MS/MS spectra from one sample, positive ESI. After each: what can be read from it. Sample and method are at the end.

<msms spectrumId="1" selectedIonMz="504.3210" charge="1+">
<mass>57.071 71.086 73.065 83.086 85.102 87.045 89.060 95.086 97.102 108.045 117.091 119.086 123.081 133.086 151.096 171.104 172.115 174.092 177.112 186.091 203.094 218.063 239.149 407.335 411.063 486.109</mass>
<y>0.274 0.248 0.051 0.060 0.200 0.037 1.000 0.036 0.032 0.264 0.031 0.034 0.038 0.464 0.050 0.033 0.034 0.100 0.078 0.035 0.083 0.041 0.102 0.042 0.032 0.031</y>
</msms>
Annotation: Best ion formula, uncertain: C22H50NO9S+. Estimated probability 0.87. Elutes at 30.5 min.
Assigned peaks: m/z 57.071 C4H9+; m/z 71.086 C5H11+; m/z 73.065 C4H9O+; m/z 83.086 C6H11+; m/z 85.102 C6H13+; m/z 89.060 C4H9O2+; m/z 133.086 C6H13O3+; m/z 151.096 C6H15O4+; m/z 177.112 C8H17O4+; m/z 239.149 C10H23O6+

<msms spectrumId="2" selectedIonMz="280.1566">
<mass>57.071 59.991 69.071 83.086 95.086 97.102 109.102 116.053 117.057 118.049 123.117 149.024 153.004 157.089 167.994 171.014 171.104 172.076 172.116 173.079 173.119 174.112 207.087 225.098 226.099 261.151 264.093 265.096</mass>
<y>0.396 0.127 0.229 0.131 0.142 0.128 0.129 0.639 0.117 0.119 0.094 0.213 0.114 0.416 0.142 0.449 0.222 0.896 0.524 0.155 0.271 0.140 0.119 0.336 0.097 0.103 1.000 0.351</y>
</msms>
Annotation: By mass alone: 123.117 C9H15+, 109.102 C8H13+, 97.102 C7H13+, 95.086 C7H11+, 83.086 C6H11+, 69.071 C5H9+, 57.071 C4H9+. Elutes at 30.6 min.

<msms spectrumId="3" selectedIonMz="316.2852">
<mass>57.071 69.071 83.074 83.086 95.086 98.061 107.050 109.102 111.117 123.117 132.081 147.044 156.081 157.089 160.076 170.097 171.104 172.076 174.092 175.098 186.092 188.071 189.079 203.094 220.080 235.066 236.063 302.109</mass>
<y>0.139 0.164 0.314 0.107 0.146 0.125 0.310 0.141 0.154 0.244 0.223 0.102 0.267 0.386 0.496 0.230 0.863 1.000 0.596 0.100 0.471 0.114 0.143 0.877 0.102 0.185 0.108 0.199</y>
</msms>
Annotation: Best ion formula, uncertain: C18H38NO3+. The call may need more than this one scan. Elutes at 30.5 min.

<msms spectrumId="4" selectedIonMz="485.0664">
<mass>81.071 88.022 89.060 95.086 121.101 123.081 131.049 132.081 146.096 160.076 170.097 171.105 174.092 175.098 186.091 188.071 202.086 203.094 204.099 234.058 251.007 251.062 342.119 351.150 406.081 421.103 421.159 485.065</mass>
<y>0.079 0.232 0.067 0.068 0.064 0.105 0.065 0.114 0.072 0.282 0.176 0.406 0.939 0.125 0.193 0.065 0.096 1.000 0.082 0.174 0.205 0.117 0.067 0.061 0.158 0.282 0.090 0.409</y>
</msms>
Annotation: By mass alone: 132.081 C9H10N+, 123.081 C8H11O+, 121.101 C9H13+, 95.086 C7H11+, 89.060 C4H9O2+, 81.071 C6H9+. Elutes at 30.6 min.

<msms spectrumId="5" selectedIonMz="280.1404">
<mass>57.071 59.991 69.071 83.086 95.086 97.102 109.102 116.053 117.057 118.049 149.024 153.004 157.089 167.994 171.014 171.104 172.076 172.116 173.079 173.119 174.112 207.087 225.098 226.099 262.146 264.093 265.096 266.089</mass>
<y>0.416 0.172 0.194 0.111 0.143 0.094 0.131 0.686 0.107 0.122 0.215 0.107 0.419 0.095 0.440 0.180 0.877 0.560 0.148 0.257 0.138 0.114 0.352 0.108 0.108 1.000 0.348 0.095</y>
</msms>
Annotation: By mass alone: 83.086 C6H11+, 69.071 C5H9+, 57.071 C4H9+. Elutes at 30.6 min.

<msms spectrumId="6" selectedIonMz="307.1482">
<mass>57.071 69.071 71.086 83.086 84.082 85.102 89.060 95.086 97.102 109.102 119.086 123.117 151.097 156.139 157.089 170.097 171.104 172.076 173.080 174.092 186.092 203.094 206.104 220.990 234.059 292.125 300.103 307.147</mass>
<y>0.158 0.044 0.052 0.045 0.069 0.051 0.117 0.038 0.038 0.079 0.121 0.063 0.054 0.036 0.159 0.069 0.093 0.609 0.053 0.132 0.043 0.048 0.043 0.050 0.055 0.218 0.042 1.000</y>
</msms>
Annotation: Candidate ion formulas, none certain: C16H23N2O2S+ 0.57. Top candidate: [M+H]+ of C16H22N2O2S. If C16H23N2O2S+: assigned ions: 234.059 C12H12NO2S+, 186.092 C12H12NO+, 172.076 C11H10NO+, 156.139 C9H18NO+, 123.117 C9H15+, 119.086 C9H11+, 109.102 C8H13+, 97.102 C7H13+, 95.086 C7H11+, 85.102 C6H13+, 84.082 C5H10N+, 83.086 C6H11+, 71.086 C5H11+, 69.071 C5H9+, 57.071 C4H9+. Elutes at 30.6 min.

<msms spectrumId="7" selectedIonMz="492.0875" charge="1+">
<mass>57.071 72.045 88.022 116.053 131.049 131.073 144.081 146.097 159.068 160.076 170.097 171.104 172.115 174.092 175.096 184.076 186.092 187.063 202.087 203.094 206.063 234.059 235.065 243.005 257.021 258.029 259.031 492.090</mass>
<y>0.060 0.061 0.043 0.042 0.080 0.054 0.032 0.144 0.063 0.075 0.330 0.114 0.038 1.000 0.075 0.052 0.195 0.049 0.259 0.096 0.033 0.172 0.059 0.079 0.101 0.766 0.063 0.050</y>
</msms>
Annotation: By mass alone: 146.097 C10H12N+, 72.045 C3H6NO+, 57.071 C4H9+. Elutes at 30.5 min.

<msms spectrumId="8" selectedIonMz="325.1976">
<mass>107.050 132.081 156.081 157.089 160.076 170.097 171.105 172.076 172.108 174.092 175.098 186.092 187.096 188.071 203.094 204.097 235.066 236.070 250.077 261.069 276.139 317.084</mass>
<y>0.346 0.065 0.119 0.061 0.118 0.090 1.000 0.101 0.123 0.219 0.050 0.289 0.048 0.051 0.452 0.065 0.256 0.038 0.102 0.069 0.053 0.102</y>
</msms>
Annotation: By mass alone: 107.050 C7H7O+. Elutes at 30.5 min.

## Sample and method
Source given for the study: environmental samples
This injection: material: fracking fluid; method: amino acid targeted analysis
Dataset: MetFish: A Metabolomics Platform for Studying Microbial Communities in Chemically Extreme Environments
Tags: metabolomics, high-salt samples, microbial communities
